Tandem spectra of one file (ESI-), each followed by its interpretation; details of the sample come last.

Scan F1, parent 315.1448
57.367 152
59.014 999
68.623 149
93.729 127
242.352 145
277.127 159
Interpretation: Composition C15H23O7-; not identified further. This scan alone may not settle the call. (p = 0.91) The spectrum may be mixed. Observed at 0.6 min. Collision energy 30.
Peak assignments: 59.014: C2H3O2-

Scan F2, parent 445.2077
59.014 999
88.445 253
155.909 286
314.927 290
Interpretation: Tentative composition C21H33O10-. This scan alone may not settle the call. (p = 0.83) The spectrum may be mixed. Observed at 0.6 min. Collision energy 30.
Peak assignments: 59.014: C2H3O2-

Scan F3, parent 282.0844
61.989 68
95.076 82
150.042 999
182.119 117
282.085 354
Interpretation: Likely formula C10H13N5O5 ([M-H]-, ion C10H12N5O5-). This scan alone may not settle the call. (p = 0.81) The spectrum may be mixed. Observed at 0.6 min. Collision energy 30.
Peak assignments: 150.042: C5H4N5O- (loss of C5H8O4) | 282.085: precursor
Possible structures for C10H13N5O5 [M-H]- (probability): 11% Guanosine, Nc1nc2c(ncn2C2OC(CO)C(O)C2O)c(=O)[nH]1 | 6% Crotonoside, Nc1nc(O)nc2c1ncn2C1OC(CO)C(O)C1O | 4% 9-pentofuranosyl-9H-purin-6-amine 1-oxide, N=c1c2ncn(C3OC(CO)C(O)C3O)c2ncn1O | 79% not listed

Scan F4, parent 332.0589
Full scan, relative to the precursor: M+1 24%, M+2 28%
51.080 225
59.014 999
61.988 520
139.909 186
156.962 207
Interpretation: Tentative composition C11H15ClN5O3S-. Another ion of the same compound would help confirm this. (p = 0.74). Observed at 0.7 min. Collision energy 30.
Peak assignments: 59.014: C2H3O2-

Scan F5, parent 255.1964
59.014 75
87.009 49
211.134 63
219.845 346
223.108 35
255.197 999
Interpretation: Tentative composition C15H27O3-. This scan alone may not settle the call. The spectrum may be mixed. Observed at 0.7 min. Collision energy 30.

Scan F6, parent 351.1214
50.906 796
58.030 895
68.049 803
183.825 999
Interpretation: Tentative composition C15H24ClO7-. Another ion of the same compound would help confirm this. Much of the strong signal is not assigned to this ion. The spectrum may be mixed. Observed at 0.6 min. Collision energy 30.

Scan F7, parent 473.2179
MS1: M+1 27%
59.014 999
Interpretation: Tentative composition C26H33O8-. This scan alone may not settle the call. (p = 0.71). Observed at 0.7 min. Collision energy 30.
Peak assignments: 59.014: C2H3O2-

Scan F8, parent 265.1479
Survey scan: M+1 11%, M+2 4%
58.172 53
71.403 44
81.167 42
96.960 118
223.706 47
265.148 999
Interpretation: Tentative composition C12H25O4S-. This scan alone may not settle the call. Observed at 0.6 min. Collision energy 30.

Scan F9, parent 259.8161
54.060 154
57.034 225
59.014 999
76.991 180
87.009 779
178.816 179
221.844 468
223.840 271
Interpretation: No annotation. The spectrum may be mixed. Observed at 0.6 min. Collision energy 30.

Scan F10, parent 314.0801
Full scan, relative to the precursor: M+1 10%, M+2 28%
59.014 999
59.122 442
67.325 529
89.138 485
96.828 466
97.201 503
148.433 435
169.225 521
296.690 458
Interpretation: Tentative composition C14H17ClNO5-. Another ion of the same compound would help confirm this. Much of the strong signal is not assigned to this ion. Observed at 0.7 min. Collision energy 30.

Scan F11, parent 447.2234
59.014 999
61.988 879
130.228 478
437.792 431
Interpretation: Tentative composition C21H35O10-. This scan alone may not settle the call. Much of the strong signal is not assigned to this ion. The spectrum may be mixed. Observed at 0.6 min. Collision energy 30.

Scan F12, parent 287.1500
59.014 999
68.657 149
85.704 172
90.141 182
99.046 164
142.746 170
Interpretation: Composition C14H23O6-; not identified further. (p = 0.97) The spectrum may be mixed. Observed at 0.6 min. Collision energy 30.
Peak assignments: 59.014: C2H3O2- | 99.046: C5H7O2- (loss of C9H16O4)

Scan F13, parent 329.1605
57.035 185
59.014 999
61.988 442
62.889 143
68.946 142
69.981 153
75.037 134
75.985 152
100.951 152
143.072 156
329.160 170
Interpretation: Tentative composition C16H25O7-. This scan alone may not settle the call. (p = 0.82) The spectrum may be mixed. Observed at 0.7 min. Collision energy 30.
Peak assignments: 57.035: C3H5O- | 59.014: C2H3O2- | 143.072: C7H11O3- (loss of C9H14O4) | 329.160: precursor

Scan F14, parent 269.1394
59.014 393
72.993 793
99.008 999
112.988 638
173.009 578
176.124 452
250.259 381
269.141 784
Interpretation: Tentative composition C14H21O5-. This scan alone may not settle the call. (p = 0.71) The spectrum may be mixed. Observed at 0.6 min. Collision energy 30.
Peak assignments: 59.014: C2H3O2- | 72.993: C2HO3- (loss of C12H20O2) | 99.008: C4H3O3- (loss of C10H18O2) | 112.988: C4HO4- (loss of C10H20O) | 269.141: precursor

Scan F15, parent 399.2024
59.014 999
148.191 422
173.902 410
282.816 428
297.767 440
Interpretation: Tentative composition C20H31O8-. This scan alone may not settle the call. Much of the strong signal is not assigned to this ion. The spectrum may be mixed. Observed at 0.6 min. Collision energy 30.

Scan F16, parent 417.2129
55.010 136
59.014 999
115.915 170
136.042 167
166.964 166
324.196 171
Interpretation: Tentative composition C20H33O9-. This scan alone may not settle the call. (p = 0.88) The spectrum may be mixed. Observed at 0.7 min. Collision energy 30.
Peak assignments: 59.014: C2H3O2-

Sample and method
Source: Caenorhabditis elegans
Instrument: Thermo Orbitrap ID-X Tribrid
Method: negative mode lipidomics, C18
Genotype: wild type
Medium: NGM plates with OP50, 51 mM NaCl
Material: whole worms (day 1 adults)
Time: day 1 adult
This injection: sample source: C.Elegans tissue
Study: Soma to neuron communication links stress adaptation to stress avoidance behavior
